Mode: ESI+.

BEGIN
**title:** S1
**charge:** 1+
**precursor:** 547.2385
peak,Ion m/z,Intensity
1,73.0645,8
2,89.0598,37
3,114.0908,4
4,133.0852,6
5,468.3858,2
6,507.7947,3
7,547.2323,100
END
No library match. Formula candidates: C20H39N2O15+, score 0.11. Low-mass fragments fit 89.0598 C4H9O2+. Commonly read as 89.0598 (polyethylene glycol unit), though other structures fit. Retention time: 185 s.

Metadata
Mass spectrometer: 6560 Q-TOF LC/MS
Preparation in this study: Lipid extraction of zebrafish liver; LC-MS/MS on an Agilent 6560 ion mobility Q-TOF, MS2 acquisition of pooled QC samples.
Study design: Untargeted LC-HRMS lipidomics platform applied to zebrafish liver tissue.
Sample metadata: run type: pooled QC
Project: Lipidomics of zebrafish liver tissues
